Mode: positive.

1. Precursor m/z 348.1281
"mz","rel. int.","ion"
"78.9448","1365",""
"137.0230","3057","C7H5O3+"
"165.8192","1492",""
"169.0491","10000","C8H9O4+"
"229.1778","1361",""
"307.7202","1842",""
Result: Tentative composition C14H22NO9+.

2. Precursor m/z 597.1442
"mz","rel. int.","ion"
"73.0284","540","C3H5O2+"
"214.8707","3132",""
"303.0497","10000","C15H11O7+"
"327.1086","469",""
Result: Tentative composition C26H29O16+.
Ranked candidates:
O=c1c(OC2OC(CO)C(O)C(OC3OCC(O)(CO)C3O)C2O)c(-c2ccc(O)c(O)c2)oc2cc(O)cc(O)c12 as [M+H]+ (27%)
Delphinidin-3-O-sambubioside, OCC1OC(Oc2cc3c(O)cc(O)cc3[o+]c2-c2cc(O)c(O)c(O)c2)C(OC2OCC(O)C(O)C2O)C(O)C1O as [M]+ (9%)
none of these (64%)

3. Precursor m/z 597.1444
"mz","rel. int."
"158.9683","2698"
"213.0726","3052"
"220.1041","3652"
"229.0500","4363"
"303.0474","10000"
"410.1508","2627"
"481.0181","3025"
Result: Tentative composition C26H29O16+. Some main peaks are unassigned, so the spectrum may be mixed.

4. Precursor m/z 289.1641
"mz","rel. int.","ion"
"87.0440","2505","C4H7O2+"
"101.0596","4978","C5H9O2+"
"111.0439","4316","C6H7O2+"
"121.1009","3074","C9H13+"
"123.0802","2981","C8H11O+"
"125.0959","4038","C8H13O+"
"129.0543","2688","C6H9O3+"
"137.0595","5649","C8H9O2+"
"147.1165","2800","C11H15+"
"151.0750","2305","C9H11O2+"
"157.1009","2749","C12H13+"
"171.1165","8970","C13H15+"
"175.1114","2856","C12H15O+"
"189.1269","8350","C13H17O+"
"193.1221","4539","C12H17O2+ loss of C2H8O4"
"199.1113","4167","C14H15O+ loss of H10O5"
"217.1220","10000","C14H17O2+ loss of H8O4"
"235.1326","4534","C14H19O3+ loss of 3 H2O"
Result: Likely the lipid FA 14:2;O4 (C14H24O6, [M+H]+).

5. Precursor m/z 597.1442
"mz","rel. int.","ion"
"63.0403","807",""
"220.1069","1326",""
"288.0743","961",""
"303.0501","10000","C15H11O7+"
Result: Tentatively Delphinidin-3-O-sambubioside, OCC1OC(Oc2cc3c(O)cc(O)cc3[o+]c2-c2cc(O)c(O)c(O)c2)C(OC2OCC(O)C(O)C2O)C(O)C1O or a related isomer (C26H29O16, [M]+).
Ranked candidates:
Delphinidin-3-O-sambubioside, OCC1OC(Oc2cc3c(O)cc(O)cc3[o+]c2-c2cc(O)c(O)c(O)c2)C(OC2OCC(O)C(O)C2O)C(O)C1O as [M]+ (28%)
Quercetin 3-sambubioside, O=c1c(OC2OC(CO)C(O)C(O)C2OC2OCC(O)C(O)C2O)c(-c2ccc(O)c(O)c2)oc2cc(O)cc(O)c12 as [M+H]+ (4%)
Oc1cc(O)c2cc(OC3OC(COC4OCC(O)C(O)C4O)C(O)C(O)C3O)c(-c3cc(O)c(O)c(O)c3)[o+]c2c1 as [M]+ (3%)
none of these (65%)

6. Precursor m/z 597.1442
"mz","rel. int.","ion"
"160.9715","778","C4HO7+"
"163.9799","886",""
"220.0993","1805",""
"303.0494","10000","C15H11O7+"
"304.8785","864",""
"376.8577","1036",""
"469.6826","732",""
Result: Tentatively Delphinidin-3-O-sambubioside, OCC1OC(Oc2cc3c(O)cc(O)cc3[o+]c2-c2cc(O)c(O)c(O)c2)C(OC2OCC(O)C(O)C2O)C(O)C1O or a related isomer (C26H29O16, [M]+).
Ranked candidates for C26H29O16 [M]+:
Delphinidin-3-O-sambubioside, OCC1OC(Oc2cc3c(O)cc(O)cc3[o+]c2-c2cc(O)c(O)c(O)c2)C(OC2OCC(O)C(O)C2O)C(O)C1O (15%)
none of these (85%)

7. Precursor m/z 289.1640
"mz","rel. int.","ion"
"55.0544","3198","C4H7+"
"81.0699","4856","C6H9+"
"87.0440","3855","C4H7O2+"
"93.0698","4302","C7H9+"
"101.0596","6113","C5H9O2+"
"105.0700","4280","C8H9+"
"111.0440","3940","C6H7O2+"
"123.0801","4866","C8H11O+"
"129.0699","3018","C10H9+"
"133.0644","3516","C9H9O+"
"137.0595","5586","C8H9O2+"
"147.1164","4358","C11H15+"
"157.1011","3879","C12H13+"
"171.1165","10000","C13H15+"
"175.1117","3950","C12H15O+"
"189.1267","6016","C13H17O+"
"214.8918","3340",""
"217.1226","3689","C14H17O2+ loss of H8O4"
Result: Likely the lipid FA 14:2;O4 (C14H24O6, [M+H]+).

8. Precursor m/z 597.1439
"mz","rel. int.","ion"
"85.0283","614","C4H5O2+"
"220.0899","746",""
"269.8478","577",""
"303.0497","10000","C15H11O7+"
"426.6996","607",""
"486.7085","664",""
Result: Tentative composition C26H29O16+.
Ranked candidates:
Delphinidin-3-O-sambubioside, OCC1OC(Oc2cc3c(O)cc(O)cc3[o+]c2-c2cc(O)c(O)c(O)c2)C(OC2OCC(O)C(O)C2O)C(O)C1O as [M]+ (14%)
Quercetin 3-sambubioside, O=c1c(OC2OC(CO)C(O)C(O)C2OC2OCC(O)C(O)C2O)c(-c2ccc(O)c(O)c2)oc2cc(O)cc(O)c12 as [M+H]+ (8%)
none of these (78%)

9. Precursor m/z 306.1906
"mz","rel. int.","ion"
"87.0443","901","C4H7O2+"
"99.0439","1001","C5H7O2+"
"101.0598","1498","C5H9O2+"
"111.0441","2947","C6H7O2+"
"125.0965","2957","C8H13O+"
"129.0545","2678","C6H9O3+"
"137.0598","3823","C8H9O2+"
"147.1176","902","C11H15+"
"155.0702","1027","C8H11O3+"
"171.1169","4829","C13H15+"
"175.1114","1453","C12H15O+"
"189.1270","5767","C13H17O+"
"193.1225","3745","C12H17O2+"
"199.1117","2859",""
"207.1372","1418","C13H19O2+ loss of CH9NO4"
"217.1221","10000","C14H17O2+ loss of H11NO4"
"235.1324","6113","C14H19O3+ loss of H9NO3"
"253.1434","948","C14H21O4+ loss of 2 H2O + NH3"
Result: Tentatively the lipid FA 14:2;O4 (C14H24O6, [M+NH4]+).

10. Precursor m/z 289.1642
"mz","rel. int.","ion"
"87.0440","2959","C4H7O2+"
"93.0699","2554","C7H9+"
"101.0596","3577","C5H9O2+"
"105.0695","3320","C8H9+"
"111.0439","4785","C6H7O2+"
"123.0803","2664","C8H11O+"
"125.0959","4065","C8H13O+"
"129.0543","3669","C6H9O3+"
"137.0593","4851","C8H9O2+"
"147.1163","3066","C11H15+"
"157.1009","2981","C12H13+"
"171.1172","9536","C13H15+"
"175.1115","3687","C12H15O+"
"189.1274","7935","C13H17O+"
"193.1226","3435","C12H17O2+ loss of C2H8O4"
"199.1116","3184","C14H15O+ loss of H10O5"
"217.1219","10000","C14H17O2+ loss of H8O4"
"235.1329","6367","C14H19O3+ loss of 3 H2O"
Result: Likely the lipid FA 14:2;O4 (C14H24O6, [M+H]+).

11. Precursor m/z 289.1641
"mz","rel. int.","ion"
"55.0545","3738","C4H7+"
"67.0542","3557","C5H7+"
"79.0540","5693","C6H7+"
"81.0697","5166","C6H9+"
"83.0490","2168","C5H7O+"
"87.0440","4065","C4H7O2+"
"91.0540","2147","C7H7+"
"93.0696","4856","C7H9+"
"95.0853","3308","C7H11+"
"101.0595","6567","C5H9O2+"
"105.0699","5444","C8H9+"
"111.0437","4993","C6H7O2+"
"137.0592","5679","C8H9O2+"
"147.1164","4871","C11H15+"
"171.1164","10000","C13H15+"
"175.1115","4155","C12H15O+"
"189.1265","7588","C13H17O+"
"217.1212","4294","C14H17O2+ loss of H8O4"
Result: Likely the lipid FA 14:2;O4 (C14H24O6, [M+H]+).

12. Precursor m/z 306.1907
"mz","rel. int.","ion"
"55.0182","2013","C3H3O+"
"55.0544","9082","C4H7+"
"67.0543","3381","C5H7+"
"79.0540","10000","C6H7+"
"81.0698","4363","C6H9+"
"83.0488","3728","C5H7O+"
"87.0442","2056","C4H7O2+"
"91.0540","2815","C7H7+"
"93.0696","4976","C7H9+"
"95.0853","2164","C7H11+"
"101.0592","4490","C5H9O2+"
"105.0701","4258","C8H9+"
"123.0800","2666","C8H11O+"
"129.0687","2705",""
"143.0849","2430","C11H11+"
"162.9916","2747",""
"179.9317","2214",""
Result: Likely formula C14H24O6 ([M+NH4]+, ion C14H28NO6+).

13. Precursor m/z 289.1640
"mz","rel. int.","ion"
"87.0441","2120","C4H7O2+"
"101.0597","2054","C5H9O2+"
"105.0697","1586","C8H9+"
"111.0440","3704","C6H7O2+"
"121.1015","1672","C9H13+"
"123.0805","2190","C8H11O+"
"125.0963","1747","C8H13O+"
"133.0653","1462","C9H9O+"
"137.0598","4263","C8H9O2+"
"147.1165","1733","C11H15+"
"171.1161","7935","C13H15+"
"173.0957","2175","C12H13O+"
"175.1116","1766","C12H15O+"
"189.1270","6592","C13H17O+"
"193.1220","4880","C12H17O2+ loss of C2H8O4"
"199.1120","2195","C14H15O+ loss of H10O5"
"217.1221","10000","C14H17O2+ loss of H8O4"
"235.1326","2202","C14H19O3+ loss of 3 H2O"
Result: Likely the lipid FA 14:2;O4 (C14H24O6, [M+H]+).

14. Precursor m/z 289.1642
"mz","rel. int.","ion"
"67.0543","2491","C5H7+"
"79.0542","2411","C6H7+"
"81.0699","4365","C6H9+"
"87.0440","6318","C4H7O2+"
"93.0696","2751","C7H9+"
"97.0646","2490","C6H9O+"
"101.0594","7231","C5H9O2+"
"105.0696","5278","C8H9+"
"111.0440","3044","C6H7O2+"
"123.0798","2839","C8H11O+"
"133.0638","2075","C9H9O+"
"137.0593","5850","C8H9O2+"
"147.1167","2129","C11H15+"
"171.1168","10000","C13H15+"
"173.0963","2133","C12H13O+"
"175.1118","4607","C12H15O+"
"189.1262","5737",""
"217.1216","4941","C14H17O2+ loss of H8O4"
Result: Likely the lipid FA 14:2;O4 (C14H24O6, [M+H]+).

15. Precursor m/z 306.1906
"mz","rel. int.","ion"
"55.0546","5015","C4H7+"
"67.0544","6875","C5H7+"
"79.0542","10000","C6H7+"
"81.0699","5059","C6H9+"
"91.0544","6675","C7H7+"
"101.0597","4844","C5H9O2+"
"105.0699","5347","C8H9+"
"220.0975","8770",""
Result: Likely formula C14H24O6 ([M+NH4]+, ion C14H28NO6+). This scan alone may not settle the call.
